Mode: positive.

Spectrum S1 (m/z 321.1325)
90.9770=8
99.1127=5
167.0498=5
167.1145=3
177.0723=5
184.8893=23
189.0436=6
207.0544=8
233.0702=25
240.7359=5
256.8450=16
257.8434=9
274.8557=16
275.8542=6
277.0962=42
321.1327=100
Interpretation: Ion formula probably C12H26KO7+. Another ion of the same compound would help confirm this. Some main peaks are unassigned, so the spectrum may be mixed. Energy setting: 25.

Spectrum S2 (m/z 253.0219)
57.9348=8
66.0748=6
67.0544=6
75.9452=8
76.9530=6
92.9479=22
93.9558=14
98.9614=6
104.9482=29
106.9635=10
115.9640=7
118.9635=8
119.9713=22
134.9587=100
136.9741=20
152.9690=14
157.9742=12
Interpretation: Reads as inorganic or metal-containing ion. Confidence 0.80. Energy setting: 80.

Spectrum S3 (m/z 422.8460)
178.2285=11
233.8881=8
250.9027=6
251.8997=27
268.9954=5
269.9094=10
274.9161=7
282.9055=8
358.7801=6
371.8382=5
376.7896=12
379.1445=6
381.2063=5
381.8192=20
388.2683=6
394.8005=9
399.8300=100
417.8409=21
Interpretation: Reads as inorganic or metal-containing ion. Confidence 0.80. Energy setting: 10.

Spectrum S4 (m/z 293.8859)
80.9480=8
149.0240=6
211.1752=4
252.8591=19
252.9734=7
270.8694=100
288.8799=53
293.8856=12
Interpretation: Reads as inorganic or metal-containing ion. Confidence 0.80. Energy setting: 10.

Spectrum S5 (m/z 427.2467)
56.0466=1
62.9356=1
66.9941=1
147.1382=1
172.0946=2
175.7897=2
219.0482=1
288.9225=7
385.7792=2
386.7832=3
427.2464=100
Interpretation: Ion formula probably C24H36NaO5+. A better scan would help confirm this. Energy setting: 10.

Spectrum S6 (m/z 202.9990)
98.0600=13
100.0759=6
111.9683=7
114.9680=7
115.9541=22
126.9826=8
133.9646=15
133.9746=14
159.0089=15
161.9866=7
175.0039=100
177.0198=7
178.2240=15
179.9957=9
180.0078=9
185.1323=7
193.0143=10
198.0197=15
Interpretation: Reads as metal adduct ion. Confidence 0.58. Energy setting: 30.

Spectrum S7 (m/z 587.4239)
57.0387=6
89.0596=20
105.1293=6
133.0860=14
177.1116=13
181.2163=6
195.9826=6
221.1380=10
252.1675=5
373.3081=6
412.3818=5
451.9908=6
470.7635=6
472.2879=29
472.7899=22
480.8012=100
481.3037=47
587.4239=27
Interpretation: Low-mass fragments fit 133.0860 C6H13O3+, 89.0596 C4H9O2+. Energy setting: 15.

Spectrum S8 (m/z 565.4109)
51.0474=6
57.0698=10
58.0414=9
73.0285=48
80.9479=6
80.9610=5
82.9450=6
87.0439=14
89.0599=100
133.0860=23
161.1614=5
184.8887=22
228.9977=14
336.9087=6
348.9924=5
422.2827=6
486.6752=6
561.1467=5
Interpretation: Ion formula probably C33H57O7+. Confidence 0.59. Energy setting: 60.
Fragment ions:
  57.0698: C4H9+
  73.0285: C3H5O2+
  87.0439: C4H7O2+

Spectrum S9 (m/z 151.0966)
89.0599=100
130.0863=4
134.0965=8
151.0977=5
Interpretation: Low-mass fragments fit 89.0599 C4H9O2+. Ranked ion formulas (unconfirmed): C6H15O4+ (48% of fragment height). If right, neutral C6H14O4, [M+H]+. Energy setting: 25.

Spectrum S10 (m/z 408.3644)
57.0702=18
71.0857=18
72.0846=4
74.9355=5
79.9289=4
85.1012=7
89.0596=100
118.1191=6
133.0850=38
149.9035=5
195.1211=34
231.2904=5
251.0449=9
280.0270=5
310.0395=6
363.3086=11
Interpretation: Low-mass fragments fit 89.0596 C4H9O2+, 85.1012 C6H13+, 71.0857 C5H11+, 57.0702 C4H9+. Energy setting: 25.

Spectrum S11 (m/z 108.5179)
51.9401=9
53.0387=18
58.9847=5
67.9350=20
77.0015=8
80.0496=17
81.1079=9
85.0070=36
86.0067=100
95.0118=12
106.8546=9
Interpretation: Not annotated. Energy setting: 20.

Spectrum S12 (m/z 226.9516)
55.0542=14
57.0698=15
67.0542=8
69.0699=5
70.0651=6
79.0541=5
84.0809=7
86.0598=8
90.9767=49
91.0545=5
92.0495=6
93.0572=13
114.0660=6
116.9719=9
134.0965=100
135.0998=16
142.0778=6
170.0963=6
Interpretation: Reads as inorganic or metal-containing ion. A better scan would help confirm this. Confidence 0.78. Energy setting: 50.

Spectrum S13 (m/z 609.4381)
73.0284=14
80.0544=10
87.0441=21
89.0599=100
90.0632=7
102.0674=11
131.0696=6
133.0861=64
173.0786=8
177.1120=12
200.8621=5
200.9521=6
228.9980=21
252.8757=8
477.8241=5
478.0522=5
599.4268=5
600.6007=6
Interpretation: Low-mass fragments fit 133.0861 C6H13O3+, 89.0599 C4H9O2+, 87.0441 C4H7O2+, 73.0284 C3H5O2+. Ranked ion formulas (unconfirmed): C35H61O8+ (54% of fragment height). Energy setting: 40.

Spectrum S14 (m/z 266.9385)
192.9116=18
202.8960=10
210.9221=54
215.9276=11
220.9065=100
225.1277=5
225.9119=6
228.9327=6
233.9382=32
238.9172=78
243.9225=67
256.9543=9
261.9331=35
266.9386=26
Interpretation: Reads as inorganic or metal-containing ion. Confidence 0.80. Energy setting: 30.

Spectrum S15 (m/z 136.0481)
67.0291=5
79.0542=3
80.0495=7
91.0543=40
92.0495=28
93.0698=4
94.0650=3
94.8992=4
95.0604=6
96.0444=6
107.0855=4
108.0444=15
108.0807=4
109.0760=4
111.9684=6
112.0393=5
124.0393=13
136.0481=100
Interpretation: Low-mass fragments fit 67.0291 C3H3N2+. Energy setting: 20.

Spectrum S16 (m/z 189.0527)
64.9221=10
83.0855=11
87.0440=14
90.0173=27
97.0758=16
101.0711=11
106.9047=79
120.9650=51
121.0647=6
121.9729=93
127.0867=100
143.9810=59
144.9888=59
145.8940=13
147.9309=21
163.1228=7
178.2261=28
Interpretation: Low-mass fragments fit 121.0647 C8H9O+, 101.0711 C4H9N2O+, 97.0758 C5H9N2+, 87.0440 C4H7O2+. Energy setting: 30.

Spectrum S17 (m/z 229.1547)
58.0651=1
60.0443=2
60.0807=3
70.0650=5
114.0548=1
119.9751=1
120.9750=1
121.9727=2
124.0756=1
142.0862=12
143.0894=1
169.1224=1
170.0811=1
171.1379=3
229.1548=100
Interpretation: [M]+ of C11H21N2O3; best candidate, uncertain: Tmap, CC(C(=O)N1CCCC1C(=O)[O-])[N+](C)(C)C. Confidence 0.68. Energy setting: 25.
Fragment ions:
  58.0651: C3H8N+ loss of C8H13NO3
  60.0443: C2H6NO+ loss of C9H15NO2
  60.0807: C3H10N+ loss of C8H11NO3
  70.0650: C4H8N+ loss of C7H13NO3
  114.0548: C5H8NO2+ loss of C6H13NO
  124.0756: C7H10NO+ loss of C4H11NO2
  142.0862: C7H12NO2+ loss of C4H9NO
  169.1224: C10H17O2+ loss of CH4N2O
  170.0811: C8H12NO3+ loss of C3H9N
  171.1379: C10H19O2+ loss of CH2N2O
  229.1548: C11H21N2O3+ precursor
Candidates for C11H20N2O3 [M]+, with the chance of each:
  0.68 Tmap, CC(C(=O)N1CCCC1C(=O)[O-])[N+](C)(C)C
  0.32 none of these

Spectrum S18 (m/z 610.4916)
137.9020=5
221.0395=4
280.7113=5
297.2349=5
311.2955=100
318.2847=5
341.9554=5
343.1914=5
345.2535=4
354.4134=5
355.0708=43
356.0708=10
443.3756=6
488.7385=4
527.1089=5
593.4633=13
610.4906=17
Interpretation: Ion C32H68NO9+, likely [M+NH4]+ of C32H64O9; structure open. A better scan would help confirm this. Confidence 0.81. Energy setting: 15.
Fragment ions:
  311.2955: C20H39O2+
  593.4633: C32H65O9+ loss of NH3
  610.4906: C32H68NO9+ precursor
Candidates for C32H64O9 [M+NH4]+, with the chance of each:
  0.38 CCCCCCCCCCCCCCCCCC(=O)OCCOCCOCCOCCOCCOCCOCCO
  0.62 none of these

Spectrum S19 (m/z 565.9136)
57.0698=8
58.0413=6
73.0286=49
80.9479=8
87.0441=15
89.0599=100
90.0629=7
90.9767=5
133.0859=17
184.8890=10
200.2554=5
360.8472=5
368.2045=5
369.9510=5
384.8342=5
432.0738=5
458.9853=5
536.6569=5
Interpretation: Low-mass fragments fit 133.0859 C6H13O3+, 89.0599 C4H9O2+, 87.0441 C4H7O2+, 73.0286 C3H5O2+, 57.0698 C4H9+. Energy setting: 60.

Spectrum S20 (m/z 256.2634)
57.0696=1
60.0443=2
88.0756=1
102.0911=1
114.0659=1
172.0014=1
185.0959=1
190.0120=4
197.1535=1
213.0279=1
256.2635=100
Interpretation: Low-mass fragments fit 102.0911 C5H12NO+, 88.0756 C4H10NO+, 60.0443 C2H6NO+, 57.0696 C4H9+. Energy setting: 20.

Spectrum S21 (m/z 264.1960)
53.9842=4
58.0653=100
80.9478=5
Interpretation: Ion C16H26NO2+, likely [M+H]+ of C16H25NO2; structure open. Confidence 0.85. Energy setting: 50.
Fragment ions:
  58.0653: C3H8N+
Candidates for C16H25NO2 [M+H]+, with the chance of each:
  0.18 Tramadol, COc1cccc(C2(O)CCCCC2CN(C)C)c1
  0.04 Desvenlafaxine, CN(C)CC(c1ccc(O)cc1)C1(O)CCCCC1
  0.78 none of these

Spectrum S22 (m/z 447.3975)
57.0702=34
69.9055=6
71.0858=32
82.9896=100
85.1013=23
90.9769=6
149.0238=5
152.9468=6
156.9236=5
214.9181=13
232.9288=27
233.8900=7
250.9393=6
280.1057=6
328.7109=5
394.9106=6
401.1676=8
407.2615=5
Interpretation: Low-mass fragments fit 85.1013 C6H13+, 71.0858 C5H11+, 57.0702 C4H9+. Energy setting: 30.

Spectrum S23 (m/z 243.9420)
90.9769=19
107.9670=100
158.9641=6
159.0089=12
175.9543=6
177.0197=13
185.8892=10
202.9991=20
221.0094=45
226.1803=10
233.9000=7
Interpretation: Likely salt cluster ion: C2H2NO7Na4+. Confidence 0.93. Energy setting: 15.

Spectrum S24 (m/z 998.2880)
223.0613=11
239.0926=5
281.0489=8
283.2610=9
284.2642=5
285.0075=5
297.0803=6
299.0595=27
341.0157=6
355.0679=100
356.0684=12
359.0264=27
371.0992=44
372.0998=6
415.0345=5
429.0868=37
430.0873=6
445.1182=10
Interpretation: Reads as siloxane background ion. Confidence 0.95. Energy setting: 20.

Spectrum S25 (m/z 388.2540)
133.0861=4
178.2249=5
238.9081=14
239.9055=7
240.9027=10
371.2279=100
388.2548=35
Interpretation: [M+NH4]+ of C16H34O9, probably Octaethylene glycol, OCCOCCOCCOCCOCCOCCOCCOCCO. A better scan would help confirm this. Confidence 0.73. Energy setting: 10.
Fragment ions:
  133.0861: C6H13O3+ (piece *CCOCCOCCO)
  371.2279: C16H35O9+ loss of NH3
  388.2548: C16H38NO9+ precursor
Candidates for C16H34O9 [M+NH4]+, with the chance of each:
  0.73 Octaethylene glycol, OCCOCCOCCOCCOCCOCCOCCOCCO
  0.03 OCCOCCOCC(COCCOCCO)COCCOCCO
  0.24 none of these

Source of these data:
Organism listed for the study: Homo sapiens
Project: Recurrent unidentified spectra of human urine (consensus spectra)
